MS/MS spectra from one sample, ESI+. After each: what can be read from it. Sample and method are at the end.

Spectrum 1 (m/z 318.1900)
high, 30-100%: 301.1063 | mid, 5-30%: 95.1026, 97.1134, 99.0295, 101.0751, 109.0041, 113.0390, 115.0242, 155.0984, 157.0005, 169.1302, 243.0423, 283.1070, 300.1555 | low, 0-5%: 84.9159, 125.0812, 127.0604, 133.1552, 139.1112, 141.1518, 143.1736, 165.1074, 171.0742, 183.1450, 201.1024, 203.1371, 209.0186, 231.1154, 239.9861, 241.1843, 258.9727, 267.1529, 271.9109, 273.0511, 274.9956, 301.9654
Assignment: The ion is C15H28NO6+. This scan alone may not settle the call. Some main peaks are unassigned, so the spectrum may be mixed. RT = 1.1 min

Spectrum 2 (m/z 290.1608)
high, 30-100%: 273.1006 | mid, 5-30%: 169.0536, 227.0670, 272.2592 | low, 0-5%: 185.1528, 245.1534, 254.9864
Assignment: The ion is C13H24NO6+. This scan alone may not settle the call. Some main peaks are unassigned, so the spectrum may be mixed. RT = 2.3 min

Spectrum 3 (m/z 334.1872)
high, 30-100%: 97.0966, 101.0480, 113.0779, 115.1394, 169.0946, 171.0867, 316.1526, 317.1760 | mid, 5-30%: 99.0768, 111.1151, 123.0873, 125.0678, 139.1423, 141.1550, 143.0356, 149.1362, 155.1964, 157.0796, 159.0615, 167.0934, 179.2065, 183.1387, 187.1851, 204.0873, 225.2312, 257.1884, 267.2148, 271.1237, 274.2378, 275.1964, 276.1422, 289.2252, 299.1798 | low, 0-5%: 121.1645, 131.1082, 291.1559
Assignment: The ion is C15H28NO7+. This scan alone may not settle the call. Some main peaks are unassigned, so the spectrum may be mixed. RT = 2.5 min

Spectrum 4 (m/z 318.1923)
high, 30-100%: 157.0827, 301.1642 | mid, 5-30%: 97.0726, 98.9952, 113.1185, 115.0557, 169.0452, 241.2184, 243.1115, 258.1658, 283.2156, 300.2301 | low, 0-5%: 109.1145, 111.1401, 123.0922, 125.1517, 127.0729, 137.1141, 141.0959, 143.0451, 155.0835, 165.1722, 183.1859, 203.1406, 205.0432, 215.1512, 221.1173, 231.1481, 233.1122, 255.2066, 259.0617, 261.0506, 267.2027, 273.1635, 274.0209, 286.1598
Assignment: Ion C15H28NO6+, likely [M+NH4]+ of C15H24O6; structure open. This scan alone may not settle the call. Confidence 0.86. RT = 2.5 min.
Peak formulas, by exact mass: 301.1642: C15H25O6+ (loss of NH3); 115.0557: C9H7+

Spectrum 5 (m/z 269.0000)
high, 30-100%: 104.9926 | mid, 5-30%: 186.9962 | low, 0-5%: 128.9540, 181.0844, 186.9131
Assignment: Likely salt cluster ion: C6H9O6Na4+. This scan alone may not settle the call. Confidence 0.90. RT = 2.7 min

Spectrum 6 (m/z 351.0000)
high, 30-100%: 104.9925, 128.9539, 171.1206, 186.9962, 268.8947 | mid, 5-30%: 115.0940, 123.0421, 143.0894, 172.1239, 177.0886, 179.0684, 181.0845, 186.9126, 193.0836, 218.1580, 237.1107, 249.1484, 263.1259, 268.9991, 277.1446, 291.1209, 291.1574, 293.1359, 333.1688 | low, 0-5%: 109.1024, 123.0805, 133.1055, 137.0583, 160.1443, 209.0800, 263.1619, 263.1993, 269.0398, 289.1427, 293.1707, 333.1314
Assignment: Likely salt cluster ion: C8H12O8Na5+. This scan alone may not settle the call. Confidence 0.95. RT = 2.7 min

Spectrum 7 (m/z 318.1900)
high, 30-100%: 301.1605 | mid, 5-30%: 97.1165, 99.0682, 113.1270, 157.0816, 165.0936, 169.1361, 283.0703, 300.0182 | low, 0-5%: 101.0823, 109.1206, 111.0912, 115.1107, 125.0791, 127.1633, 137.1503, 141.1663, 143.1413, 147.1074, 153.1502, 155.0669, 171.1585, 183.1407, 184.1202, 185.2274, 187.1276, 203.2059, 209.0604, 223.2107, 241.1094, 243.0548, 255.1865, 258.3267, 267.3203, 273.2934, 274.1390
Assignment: The ion is C15H28NO6+. This scan alone may not settle the call. RT = 2.9 min

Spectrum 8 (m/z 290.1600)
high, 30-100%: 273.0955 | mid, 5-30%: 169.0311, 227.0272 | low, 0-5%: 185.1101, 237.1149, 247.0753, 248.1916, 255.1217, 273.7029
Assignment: The ion is C13H24NO6+. This scan alone may not settle the call. Some main peaks are unassigned, so the spectrum may be mixed. RT = 3.2 min

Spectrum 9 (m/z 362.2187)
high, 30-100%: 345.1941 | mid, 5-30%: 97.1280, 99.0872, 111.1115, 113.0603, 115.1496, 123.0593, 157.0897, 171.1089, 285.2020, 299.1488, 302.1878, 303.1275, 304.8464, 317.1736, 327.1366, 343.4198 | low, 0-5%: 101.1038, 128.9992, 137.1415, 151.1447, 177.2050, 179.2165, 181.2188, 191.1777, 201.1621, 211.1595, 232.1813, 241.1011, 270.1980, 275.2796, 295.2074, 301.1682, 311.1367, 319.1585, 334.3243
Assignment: Mass differences fit NH3 to 345.1941. By mass alone: 115.1496 C8H19+. RT = 3.3 min

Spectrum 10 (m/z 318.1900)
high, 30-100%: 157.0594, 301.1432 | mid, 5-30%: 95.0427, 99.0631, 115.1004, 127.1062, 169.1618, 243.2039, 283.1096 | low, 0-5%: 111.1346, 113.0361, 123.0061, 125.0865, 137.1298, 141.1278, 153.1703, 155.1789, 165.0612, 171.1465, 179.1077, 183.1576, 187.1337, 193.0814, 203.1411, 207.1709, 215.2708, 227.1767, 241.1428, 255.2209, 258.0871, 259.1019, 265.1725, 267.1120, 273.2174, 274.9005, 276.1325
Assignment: The ion is C15H28NO6+. This scan alone may not settle the call. Some main peaks are unassigned, so the spectrum may be mixed. RT = 3.3 min

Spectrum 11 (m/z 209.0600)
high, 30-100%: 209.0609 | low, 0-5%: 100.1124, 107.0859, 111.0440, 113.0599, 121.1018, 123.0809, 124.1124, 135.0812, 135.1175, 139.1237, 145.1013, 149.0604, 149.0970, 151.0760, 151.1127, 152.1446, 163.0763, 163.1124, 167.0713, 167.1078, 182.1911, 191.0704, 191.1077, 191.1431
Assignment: No confident match or formula. RT = 3.7 min

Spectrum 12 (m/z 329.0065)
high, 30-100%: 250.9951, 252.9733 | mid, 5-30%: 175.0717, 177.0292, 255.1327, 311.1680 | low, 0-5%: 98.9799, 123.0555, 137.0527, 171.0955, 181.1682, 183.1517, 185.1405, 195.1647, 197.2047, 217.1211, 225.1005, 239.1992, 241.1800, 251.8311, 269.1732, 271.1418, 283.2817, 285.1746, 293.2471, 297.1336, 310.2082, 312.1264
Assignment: Formula candidates: C12H10O9P+, score 0.18. RT = 3.9 min

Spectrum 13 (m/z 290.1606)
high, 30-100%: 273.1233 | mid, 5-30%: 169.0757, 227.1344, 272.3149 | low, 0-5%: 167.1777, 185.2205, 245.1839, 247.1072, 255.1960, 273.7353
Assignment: The ion is C13H24NO6+. This scan alone may not settle the call. RT = 4.0 min

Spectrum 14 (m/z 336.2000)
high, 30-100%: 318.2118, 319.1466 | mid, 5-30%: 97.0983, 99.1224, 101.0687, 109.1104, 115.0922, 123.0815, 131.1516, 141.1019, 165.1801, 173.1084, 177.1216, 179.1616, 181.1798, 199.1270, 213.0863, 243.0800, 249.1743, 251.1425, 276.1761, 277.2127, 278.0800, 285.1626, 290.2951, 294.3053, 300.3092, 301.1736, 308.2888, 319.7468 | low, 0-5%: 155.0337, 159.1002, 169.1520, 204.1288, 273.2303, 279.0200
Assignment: Tentative composition C15H30NO7+. This ion alone may not settle the call. Some main peaks are unassigned, so the spectrum may be mixed. RT = 4.3 min

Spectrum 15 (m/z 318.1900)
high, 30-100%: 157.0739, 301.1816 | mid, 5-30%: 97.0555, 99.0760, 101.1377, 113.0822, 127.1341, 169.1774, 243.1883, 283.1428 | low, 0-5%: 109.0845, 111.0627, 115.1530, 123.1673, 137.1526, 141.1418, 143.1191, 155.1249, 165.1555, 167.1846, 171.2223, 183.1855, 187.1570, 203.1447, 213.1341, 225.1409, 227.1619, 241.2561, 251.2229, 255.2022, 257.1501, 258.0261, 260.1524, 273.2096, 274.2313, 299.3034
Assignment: The ion is C15H28NO6+. This scan alone may not settle the call. Some main peaks are unassigned, so the spectrum may be mixed. RT = 4.4 min

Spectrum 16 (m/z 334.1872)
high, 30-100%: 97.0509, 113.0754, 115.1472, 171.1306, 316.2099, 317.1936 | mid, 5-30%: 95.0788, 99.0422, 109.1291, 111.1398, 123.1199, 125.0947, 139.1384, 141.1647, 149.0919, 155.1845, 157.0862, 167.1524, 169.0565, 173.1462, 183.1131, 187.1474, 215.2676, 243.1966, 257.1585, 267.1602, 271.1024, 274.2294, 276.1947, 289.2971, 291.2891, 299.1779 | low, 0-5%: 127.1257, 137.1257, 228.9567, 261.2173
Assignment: By mass alone: 141.1647 C10H21+, 115.1472 C8H19+. RT = 4.5 min

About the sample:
Acquired on: LTQ Velos ETD
Run type: blank
Method: lipidomics LC-MS/MS positive mode
Title: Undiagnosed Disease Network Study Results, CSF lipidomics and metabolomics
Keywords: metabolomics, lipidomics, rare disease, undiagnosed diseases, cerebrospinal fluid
